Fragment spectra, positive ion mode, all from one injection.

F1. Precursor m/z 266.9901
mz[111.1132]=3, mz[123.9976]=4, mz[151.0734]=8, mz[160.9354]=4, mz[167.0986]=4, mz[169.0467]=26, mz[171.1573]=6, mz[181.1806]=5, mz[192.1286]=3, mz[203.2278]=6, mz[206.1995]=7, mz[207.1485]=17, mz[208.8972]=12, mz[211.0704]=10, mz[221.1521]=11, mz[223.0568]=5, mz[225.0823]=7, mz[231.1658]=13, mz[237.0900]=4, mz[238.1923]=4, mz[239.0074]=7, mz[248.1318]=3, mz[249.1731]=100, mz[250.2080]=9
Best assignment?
Likely inorganic or metal-containing ion. A better scan would help confirm this. RT = 4567 s

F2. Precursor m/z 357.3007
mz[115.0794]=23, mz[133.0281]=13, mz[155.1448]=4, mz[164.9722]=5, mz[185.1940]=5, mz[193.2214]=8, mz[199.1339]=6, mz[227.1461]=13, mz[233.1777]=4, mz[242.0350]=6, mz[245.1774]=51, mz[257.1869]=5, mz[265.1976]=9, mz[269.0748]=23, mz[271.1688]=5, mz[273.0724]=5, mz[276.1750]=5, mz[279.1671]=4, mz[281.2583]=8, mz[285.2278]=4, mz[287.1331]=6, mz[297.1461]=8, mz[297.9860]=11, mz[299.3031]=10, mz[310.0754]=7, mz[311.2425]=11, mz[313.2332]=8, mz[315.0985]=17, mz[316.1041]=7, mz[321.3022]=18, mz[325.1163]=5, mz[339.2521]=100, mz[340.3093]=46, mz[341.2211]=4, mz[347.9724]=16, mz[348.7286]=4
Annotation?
Ion formula C21H41O4+; adduct and structure open. A better scan would help confirm this. Some main peaks are unassigned, so the spectrum may be mixed. RT = 4517 s

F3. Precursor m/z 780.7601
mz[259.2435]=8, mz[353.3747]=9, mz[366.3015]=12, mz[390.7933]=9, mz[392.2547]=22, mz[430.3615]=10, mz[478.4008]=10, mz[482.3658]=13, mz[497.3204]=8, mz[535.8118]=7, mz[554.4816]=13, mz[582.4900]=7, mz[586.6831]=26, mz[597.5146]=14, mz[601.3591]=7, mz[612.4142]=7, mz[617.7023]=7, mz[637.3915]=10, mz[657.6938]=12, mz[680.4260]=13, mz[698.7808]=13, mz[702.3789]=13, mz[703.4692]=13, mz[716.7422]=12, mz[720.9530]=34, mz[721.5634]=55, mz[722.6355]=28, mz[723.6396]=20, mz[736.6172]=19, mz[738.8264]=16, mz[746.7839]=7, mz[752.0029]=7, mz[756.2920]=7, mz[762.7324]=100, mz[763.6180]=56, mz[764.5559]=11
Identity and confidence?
Tentative composition C53H98NO2+. RT = 4566 s

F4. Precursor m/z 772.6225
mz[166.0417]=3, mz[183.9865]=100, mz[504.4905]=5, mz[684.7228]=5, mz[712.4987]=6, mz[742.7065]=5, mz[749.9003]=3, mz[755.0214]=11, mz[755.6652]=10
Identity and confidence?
Tentative composition C44H87NO7P+. RT = 4553 s

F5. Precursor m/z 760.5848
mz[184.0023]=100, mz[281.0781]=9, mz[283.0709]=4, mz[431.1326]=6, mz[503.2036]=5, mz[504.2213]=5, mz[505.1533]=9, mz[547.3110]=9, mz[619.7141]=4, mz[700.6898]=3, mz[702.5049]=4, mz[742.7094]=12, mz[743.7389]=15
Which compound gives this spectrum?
Tentative composition C42H83NO8P+. RT = 4518 s

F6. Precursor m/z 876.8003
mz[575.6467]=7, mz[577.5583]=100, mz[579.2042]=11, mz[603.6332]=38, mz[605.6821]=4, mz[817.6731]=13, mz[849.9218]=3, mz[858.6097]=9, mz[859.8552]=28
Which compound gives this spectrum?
Ion formula C55H106NO6+; adduct and structure open. A better scan would help confirm this. RT = 4526 s.
Peaks: 577.5583: C38H73O3+; 575.6467: C41H83+

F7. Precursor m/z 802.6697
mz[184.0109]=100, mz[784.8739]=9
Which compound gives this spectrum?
Tentative composition C46H93NO7P+. A better scan would help confirm this. Some main peaks are unassigned, so the spectrum may be mixed. RT = 4565 s

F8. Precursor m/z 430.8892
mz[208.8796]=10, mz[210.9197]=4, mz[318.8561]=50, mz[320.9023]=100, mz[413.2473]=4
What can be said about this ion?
Likely inorganic or metal-containing ion. RT = 4537 s

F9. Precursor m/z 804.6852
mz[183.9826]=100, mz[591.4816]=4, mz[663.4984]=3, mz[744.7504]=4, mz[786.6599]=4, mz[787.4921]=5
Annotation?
Tentative composition C46H95NO7P+. A better scan would help confirm this. RT = 4535 s

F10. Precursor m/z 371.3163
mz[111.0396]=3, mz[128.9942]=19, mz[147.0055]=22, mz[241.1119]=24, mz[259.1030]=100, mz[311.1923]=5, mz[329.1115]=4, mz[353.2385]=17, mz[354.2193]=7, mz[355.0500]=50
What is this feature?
Ion formula C22H43O4+; adduct and structure open. A better scan would help confirm this. Some main peaks are unassigned, so the spectrum may be mixed. RT = 4546 s

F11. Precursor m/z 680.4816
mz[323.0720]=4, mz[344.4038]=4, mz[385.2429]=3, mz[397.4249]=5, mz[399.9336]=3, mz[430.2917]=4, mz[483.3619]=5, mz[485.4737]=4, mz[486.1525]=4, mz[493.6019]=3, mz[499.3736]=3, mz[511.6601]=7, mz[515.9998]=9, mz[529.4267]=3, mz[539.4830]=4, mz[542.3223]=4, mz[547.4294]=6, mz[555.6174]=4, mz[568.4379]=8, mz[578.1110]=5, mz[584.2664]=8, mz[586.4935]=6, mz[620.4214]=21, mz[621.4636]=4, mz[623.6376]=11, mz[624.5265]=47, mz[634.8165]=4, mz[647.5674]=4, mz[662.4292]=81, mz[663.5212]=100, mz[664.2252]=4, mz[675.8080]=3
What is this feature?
Tentative composition C42H67NO4P+. This ion alone may not settle the call. Some main peaks are unassigned, so the spectrum may be mixed. RT = 4528 s

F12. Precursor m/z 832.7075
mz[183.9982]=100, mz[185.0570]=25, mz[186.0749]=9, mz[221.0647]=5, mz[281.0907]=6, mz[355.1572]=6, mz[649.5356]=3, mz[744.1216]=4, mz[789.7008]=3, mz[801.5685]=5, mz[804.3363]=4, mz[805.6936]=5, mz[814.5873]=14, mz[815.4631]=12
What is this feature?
Tentative composition C48H97NO7P+. The selected precursor is its M+2 isotope peak. RT = 4529 s

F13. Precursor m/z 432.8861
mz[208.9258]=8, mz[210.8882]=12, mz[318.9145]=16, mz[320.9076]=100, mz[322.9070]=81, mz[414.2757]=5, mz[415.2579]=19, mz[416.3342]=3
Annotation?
Likely inorganic or metal-containing ion. A better scan would help confirm this. RT = 4519 s

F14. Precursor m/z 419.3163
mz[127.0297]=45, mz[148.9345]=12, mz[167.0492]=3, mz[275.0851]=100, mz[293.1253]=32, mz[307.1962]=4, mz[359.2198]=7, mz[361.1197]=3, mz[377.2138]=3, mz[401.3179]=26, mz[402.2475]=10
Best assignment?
Tentative composition C26H43O4+. A better scan would help confirm this. Some main peaks are unassigned, so the spectrum may be mixed. RT = 4525 s

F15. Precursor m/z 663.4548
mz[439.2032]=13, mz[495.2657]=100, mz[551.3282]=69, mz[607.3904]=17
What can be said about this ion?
Likely Tris(2,4-di-tert-butylphenyl)phosphate, CC(C)(C)c1ccc(OP(=O)(Oc2ccc(C(C)(C)C)cc2C(C)(C)C)Oc2ccc(C(C)(C)C)cc2C(C)(C)C)c(C(C)(C)C)c1 (C42H63O4P, [M+H]+). Likely class: Organic phosphoric acids and derivatives. RT = 4531 s.
Chance of each structure for C42H63O4P [M+H]+: 80% Tris(2,4-di-tert-butylphenyl)phosphate, CC(C)(C)c1ccc(OP(=O)(Oc2ccc(C(C)(C)C)cc2C(C)(C)C)Oc2ccc(C(C)(C)C)cc2C(C)(C)C)c(C(C)(C)C)c1; 4% tris(3,5-ditert-butylphenyl) phosphate, CC(C)(C)c1cc(OP(=O)(Oc2cc(C(C)(C)C)cc(C(C)(C)C)c2)Oc2cc(C(C)(C)C)cc(C(C)(C)C)c2)cc(C(C)(C)C)c1; 16% not listed
Peaks: 607.3904: C38H56O4P+ (loss of C4H8); 551.3282: C34H48O4P+ (loss of C8H16); 495.2657: C30H40O4P+ (loss of C12H24); 439.2032: C26H32O4P+

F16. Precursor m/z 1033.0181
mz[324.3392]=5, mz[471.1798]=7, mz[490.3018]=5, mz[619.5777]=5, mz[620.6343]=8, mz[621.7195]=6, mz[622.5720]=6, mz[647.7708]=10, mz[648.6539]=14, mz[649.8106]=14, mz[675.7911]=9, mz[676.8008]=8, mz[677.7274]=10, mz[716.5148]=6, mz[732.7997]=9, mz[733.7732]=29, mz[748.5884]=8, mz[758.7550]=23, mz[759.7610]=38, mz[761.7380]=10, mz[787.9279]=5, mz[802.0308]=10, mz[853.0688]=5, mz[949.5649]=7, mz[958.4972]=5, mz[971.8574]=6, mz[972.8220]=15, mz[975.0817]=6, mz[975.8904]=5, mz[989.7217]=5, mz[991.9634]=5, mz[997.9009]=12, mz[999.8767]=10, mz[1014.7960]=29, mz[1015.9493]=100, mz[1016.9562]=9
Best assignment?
Tentative composition C67H132NO5+. The selected precursor is its M+2 isotope peak. RT = 4521 s

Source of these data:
Sample origin: Homo sapiens
Instrument: LTQ Orbitrap Velos
Run details: time: 12 h; method: lipidomics LC-MS/MS, positive mode, C18 column, LTQ Orbitrap Velos; extract: MPLEx chloroform/methanol, organic phase (lipids); material: cultured lung cells, lipid extract; strain: Calu-3; treatment: pandemic H1N1 influenza virus (Cal04)
Study: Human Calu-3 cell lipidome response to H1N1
